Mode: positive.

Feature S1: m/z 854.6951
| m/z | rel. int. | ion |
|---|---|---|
| 184.074 | 100 |  |
| 575.501 | 10 | C37H67O4+ |
| 576.507 | 7 |  |
| 854.697 | 5 | C50H97NO7P+ (precursor) |
| 852.675 | 5 |  |
| 185.076 | 5 |  |
| 186.075 | 4 |  |
| 851.670 | 3 |  |
| 791.485 | 3 |  |
| 125.000 | 3 |  |
| 283.013 | 3 |  |
| 850.653 | 3 |  |
| 146.983 | 2 |  |
Result: C50H97NO7P+; most likely C50H96NO7P as [M+H]+. No structure assigned. (p = 0.79). tR 12.0 min.

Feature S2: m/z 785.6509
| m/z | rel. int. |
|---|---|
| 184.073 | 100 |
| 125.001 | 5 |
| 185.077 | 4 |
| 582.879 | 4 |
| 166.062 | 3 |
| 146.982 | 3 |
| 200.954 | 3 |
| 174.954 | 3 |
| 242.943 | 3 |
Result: Probably SM 40:2;O2, C45H89N2O6P, as [M+H]+. (p = 0.88). tR 10.8 min.

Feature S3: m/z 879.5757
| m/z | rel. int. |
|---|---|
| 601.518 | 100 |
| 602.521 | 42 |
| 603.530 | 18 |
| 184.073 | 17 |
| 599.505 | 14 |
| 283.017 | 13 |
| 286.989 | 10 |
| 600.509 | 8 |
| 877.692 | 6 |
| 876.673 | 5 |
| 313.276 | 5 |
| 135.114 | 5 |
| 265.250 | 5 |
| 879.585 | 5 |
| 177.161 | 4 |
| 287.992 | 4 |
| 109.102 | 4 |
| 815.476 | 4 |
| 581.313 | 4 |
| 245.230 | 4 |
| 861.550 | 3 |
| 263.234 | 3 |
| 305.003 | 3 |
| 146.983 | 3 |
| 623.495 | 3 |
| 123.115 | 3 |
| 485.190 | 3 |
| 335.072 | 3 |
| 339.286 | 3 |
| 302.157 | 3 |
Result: Probably PI 36:3, C45H81O13P, as [M+NH4]+. What was isolated is the M+1 isotope of that ion. (p = 0.89). tR 11.9 min.

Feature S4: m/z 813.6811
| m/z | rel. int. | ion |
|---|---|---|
| 184.074 | 100 |  |
| 337.272 | 46 |  |
| 361.273 | 24 | C23H37O3+ |
| 813.681 | 23 | C47H94N2O6P+ (precursor) |
| 338.273 | 13 |  |
| 362.277 | 9 |  |
| 185.076 | 7 |  |
| 125.000 | 6 |  |
| 810.599 | 5 |  |
| 146.981 | 4 |  |
| 811.598 | 4 |  |
| 481.227 | 3 |  |
| 339.279 | 3 |  |
| 457.232 | 2 |  |
| 811.666 | 2 |  |
| 363.277 | 2 |  |
| 123.115 | 2 |  |
| 119.082 | 2 |  |
| 623.505 | 2 |  |
| 269.225 | 2 |  |
| 621.482 | 1 |  |
| 387.287 | 1 |  |
| 435.188 | 1 |  |
| 622.481 | 1 |  |
| 203.175 | 1 |  |
| 133.099 | 1 |  |
| 195.005 | 1 |  |
| 120.965 | 1 |  |
| 135.118 | 1 |  |
| 185.131 | 1 |  |
| 157.097 | 1 |  |
| 121.101 | 1 |  |
| 383.254 | 1 |  |
| 145.099 | 1 |  |
| 624.501 | 1 |  |
| 177.164 | 1 |  |
Result: Probably SM 42:2;O2, C47H93N2O6P, as [M+H]+. (p = 0.76). tR 11.6 min.

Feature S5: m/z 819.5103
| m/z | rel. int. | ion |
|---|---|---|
| 627.533 | 100 |  |
| 628.537 | 65 |  |
| 819.511 | 64 |  |
| 463.219 | 39 | C23H37NaO6P+ |
| 195.003 | 30 | C3H9NaO6P+ |
| 629.543 | 25 |  |
| 341.304 | 22 | C21H41O3+ |
| 339.285 | 20 | C19H40NaO3+ |
| 465.233 | 18 |  |
| 184.072 | 17 |  |
| 342.307 | 14 |  |
| 198.975 | 13 |  |
| 365.303 | 13 |  |
| 816.691 | 11 |  |
| 461.201 | 9 |  |
| 361.271 | 9 | C21H38NaO3+ |
| 363.289 | 8 |  |
| 817.504 | 8 |  |
| 630.544 | 7 |  |
| 131.088 | 7 |  |
| 395.318 | 7 | C24H43O4+ |
| 133.101 | 7 | C10H13+ |
| 815.625 | 6 |  |
| 649.518 | 6 |  |
| 119.087 | 6 |  |
| 191.178 | 5 |  |
| 367.321 | 5 | C23H43O3+ |
| 362.276 | 5 |  |
| 337.269 | 5 | C19H38NaO3+ |
| 464.219 | 5 |  |
| 815.685 | 5 |  |
| 685.433 | 5 |  |
Result: Ion formula probably C44H77NaO10P+. tR 12.7 min.

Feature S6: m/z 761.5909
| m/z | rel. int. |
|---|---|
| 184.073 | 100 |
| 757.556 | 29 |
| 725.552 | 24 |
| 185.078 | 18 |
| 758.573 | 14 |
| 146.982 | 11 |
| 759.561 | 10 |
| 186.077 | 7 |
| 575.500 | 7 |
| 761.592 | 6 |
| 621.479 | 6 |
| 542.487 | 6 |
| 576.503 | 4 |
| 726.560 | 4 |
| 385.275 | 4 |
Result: Probably PC 34:1, C42H82NO8P, as [M+H]+. What was isolated is the M+1 isotope of that ion. (p = 0.73). tR 15.5 min.

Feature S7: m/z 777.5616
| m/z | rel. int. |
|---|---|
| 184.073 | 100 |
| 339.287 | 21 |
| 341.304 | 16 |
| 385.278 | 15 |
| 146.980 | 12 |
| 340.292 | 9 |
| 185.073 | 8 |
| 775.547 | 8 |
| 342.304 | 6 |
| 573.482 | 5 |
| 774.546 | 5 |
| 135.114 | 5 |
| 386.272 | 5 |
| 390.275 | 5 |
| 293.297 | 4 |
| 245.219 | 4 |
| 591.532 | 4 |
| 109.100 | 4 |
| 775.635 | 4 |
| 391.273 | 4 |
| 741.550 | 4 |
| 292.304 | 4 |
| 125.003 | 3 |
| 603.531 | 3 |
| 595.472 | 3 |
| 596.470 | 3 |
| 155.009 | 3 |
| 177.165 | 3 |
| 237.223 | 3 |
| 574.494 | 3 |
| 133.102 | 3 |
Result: Ion formula probably C45H79NO7P+. tR 13.6 min.

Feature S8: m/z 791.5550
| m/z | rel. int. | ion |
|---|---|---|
| 184.074 | 100 |  |
| 725.554 | 16 |  |
| 788.616 | 12 |  |
| 726.562 | 9 |  |
| 791.565 | 9 |  |
| 542.488 | 7 |  |
| 146.983 | 7 |  |
| 778.536 | 7 |  |
| 185.077 | 7 |  |
| 666.475 | 6 | C34H69NO9P+ |
| 779.542 | 6 |  |
| 789.617 | 6 |  |
| 788.670 | 6 |  |
| 667.485 | 5 |  |
| 605.548 | 4 |  |
| 788.528 | 4 |  |
| 603.538 | 4 |  |
| 787.520 | 4 |  |
| 606.541 | 3 |  |
| 167.980 | 3 |  |
| 124.997 | 3 |  |
| 780.531 | 3 |  |
| 651.536 | 3 |  |
| 339.283 | 3 |  |
| 626.518 | 3 |  |
| 719.461 | 3 |  |
| 752.529 | 2 |  |
| 789.514 | 2 |  |
| 621.490 | 2 |  |
Result: C41H80N2O10P+; most likely C41H76NO10P as [M+NH4]+. No structure assigned. Class: Glycerophospholipids. (p = 0.76). tR 14.2 min.

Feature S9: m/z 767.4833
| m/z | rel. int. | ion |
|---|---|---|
| 311.258 | 100 |  |
| 339.288 | 83 |  |
| 313.273 | 51 | C19H37O3+ |
| 340.291 | 41 |  |
| 337.272 | 32 |  |
| 312.258 | 27 |  |
| 314.275 | 20 |  |
| 459.243 | 19 |  |
| 184.072 | 17 |  |
| 338.277 | 16 |  |
| 767.485 | 15 | C40H73NaO10P+ (precursor) |
| 431.212 | 12 |  |
| 573.483 | 9 |  |
| 341.296 | 9 |  |
| 195.002 | 8 | C3H9NaO6P+ |
| 120.965 | 7 |  |
| 433.233 | 7 |  |
| 149.131 | 6 | C11H17+ |
| 135.117 | 6 | C10H15+ |
| 576.479 | 6 |  |
| 763.597 | 5 |  |
| 457.232 | 5 |  |
| 712.496 | 5 |  |
| 574.484 | 5 |  |
| 239.236 | 5 | C16H31O+ |
| 257.242 | 4 |  |
| 121.104 | 4 |  |
| 185.080 | 4 |  |
| 595.460 | 4 |  |
| 123.121 | 4 |  |
| 315.280 | 4 |  |
| 109.098 | 4 |  |
| 460.249 | 4 |  |
| 437.206 | 3 |  |
| 361.263 | 3 |  |
| 765.459 | 3 |  |
Result: C40H73NaO10P+; most likely C40H73O10P as [M+Na]+. No structure assigned. Class: Glycerophospholipids. (p = 0.76). tR 11.9 min.

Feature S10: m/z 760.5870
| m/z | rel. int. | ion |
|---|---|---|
| 575.502 | 100 | C37H67O4+ |
| 184.074 | 40 |  |
| 576.505 | 14 |  |
| 760.582 | 6 | C42H83NO8P+ (precursor) |
| 123.116 | 5 | C9H15+ |
| 337.274 | 5 | C21H37O3+ |
| 163.148 | 4 |  |
| 109.103 | 4 |  |
| 137.133 | 3 |  |
| 339.289 | 3 |  |
| 185.075 | 3 |  |
| 311.259 | 3 |  |
| 319.261 | 3 |  |
| 263.235 | 3 |  |
| 239.237 | 3 |  |
| 623.506 | 3 |  |
| 161.132 | 3 |  |
| 95.085 | 3 |  |
| 313.270 | 2 |  |
| 265.254 | 2 |  |
| 186.079 | 2 |  |
| 757.546 | 2 |  |
| 756.547 | 2 |  |
| 175.148 | 2 |  |
| 758.552 | 2 |  |
| 135.114 | 2 |  |
Result: Ion formula probably C42H83NO8P+. (p = 0.82). tR 12.2 min.

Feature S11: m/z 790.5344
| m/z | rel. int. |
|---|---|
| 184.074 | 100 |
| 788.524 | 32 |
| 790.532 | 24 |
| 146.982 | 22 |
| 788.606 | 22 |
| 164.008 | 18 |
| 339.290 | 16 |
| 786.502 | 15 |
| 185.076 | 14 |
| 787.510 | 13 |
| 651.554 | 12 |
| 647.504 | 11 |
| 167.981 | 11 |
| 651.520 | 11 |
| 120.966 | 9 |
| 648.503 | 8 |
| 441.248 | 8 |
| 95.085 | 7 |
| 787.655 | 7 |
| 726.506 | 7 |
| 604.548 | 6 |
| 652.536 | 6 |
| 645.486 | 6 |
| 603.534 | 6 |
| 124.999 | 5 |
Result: Ion formula probably C45H77NO8P+. tR 14.0 min.

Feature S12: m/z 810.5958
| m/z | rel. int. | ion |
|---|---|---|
| 184.074 | 100 |  |
| 810.595 | 56 | C46H85NO8P+ (precursor) |
| 146.981 | 31 |  |
| 605.546 | 10 |  |
| 627.531 | 10 |  |
| 628.530 | 7 | C40H70NO4+ |
| 606.556 | 6 | C35H77NO4P+ |
| 807.631 | 6 |  |
| 125.000 | 6 |  |
| 185.076 | 6 |  |
| 751.520 | 6 |  |
| 808.578 | 3 |  |
| 629.478 | 3 |  |
| 95.088 | 3 |  |
| 109.099 | 3 |  |
| 630.468 | 3 |  |
| 166.067 | 2 |  |
| 207.993 | 2 |  |
| 629.526 | 2 |  |
| 808.635 | 2 |  |
| 98.985 | 2 |  |
| 624.566 | 2 |  |
| 626.576 | 2 |  |
| 625.561 | 2 |  |
Result: C46H85NO8P+; most likely C46H84NO8P as [M+H]+. No structure assigned. This scan alone may not settle the call. (p = 0.77). tR 10.3 min.

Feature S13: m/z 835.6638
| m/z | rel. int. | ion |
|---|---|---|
| 835.661 | 100 | C47H93N2NaO6P+ (precursor) |
| 652.602 | 42 |  |
| 146.982 | 33 |  |
| 653.603 | 28 |  |
| 184.071 | 16 |  |
| 776.584 | 13 |  |
| 697.521 | 13 | C37H75N2NaO6P+ |
| 833.648 | 12 |  |
| 514.464 | 9 | C34H60NO2+ |
| 650.584 | 9 |  |
| 654.609 | 8 |  |
| 777.591 | 8 | C43H83N2NaO6P+ |
| 778.604 | 7 | C44H86NNaO6P+ |
| 651.589 | 7 |  |
| 698.523 | 7 |  |
| 775.570 | 6 |  |
| 833.504 | 5 |  |
| 653.534 | 5 |  |
| 655.617 | 5 |  |
| 831.700 | 5 |  |
| 654.539 | 4 |  |
| 653.473 | 4 |  |
| 236.232 | 4 |  |
| 639.452 | 4 | C33H65N2NaO6P+ |
| 774.566 | 4 |  |
| 329.237 | 4 |  |
Result: Probably SM 42:2;O2, C47H93N2O6P, as [M+Na]+. (p = 0.84). tR 11.2 min.

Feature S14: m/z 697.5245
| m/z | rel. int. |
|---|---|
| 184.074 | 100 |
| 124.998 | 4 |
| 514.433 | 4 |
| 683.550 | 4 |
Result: C39H74N2O6P+; most likely C39H73N2O6P as [M+H]+. No structure assigned. (p = 0.82). tR 11.7 min.

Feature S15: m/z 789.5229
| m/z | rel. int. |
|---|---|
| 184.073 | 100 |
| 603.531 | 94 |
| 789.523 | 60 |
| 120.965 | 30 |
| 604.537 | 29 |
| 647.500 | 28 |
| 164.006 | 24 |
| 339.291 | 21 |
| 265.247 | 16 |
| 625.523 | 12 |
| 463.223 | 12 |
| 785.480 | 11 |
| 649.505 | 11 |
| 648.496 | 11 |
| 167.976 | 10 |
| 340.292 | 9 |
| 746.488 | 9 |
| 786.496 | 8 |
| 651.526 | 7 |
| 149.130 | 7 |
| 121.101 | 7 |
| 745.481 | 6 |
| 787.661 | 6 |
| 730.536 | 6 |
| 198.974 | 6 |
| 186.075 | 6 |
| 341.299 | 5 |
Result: Ion formula probably C43H76NNaO8P+. What was isolated is the M+1 isotope of that ion. (p = 0.65). tR 13.5 min.

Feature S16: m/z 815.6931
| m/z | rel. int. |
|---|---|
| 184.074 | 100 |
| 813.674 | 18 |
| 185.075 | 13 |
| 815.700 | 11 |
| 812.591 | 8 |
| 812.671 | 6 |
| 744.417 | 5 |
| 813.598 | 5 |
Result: A weak lead: SM 42:2;O2, C47H93N2O6P, [M+H]+. What was isolated is the M+2 isotope of that ion. (p = 0.57). tR 9.8 min.

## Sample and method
Organism: Homo sapiens
MS platform: maXis
Clinical group: cystic fibrosis
Extract: ethyl acetate:methanol:water 2:2:1
Material: lung tissue
Project: Cystic Fibrosis Human lung tissue
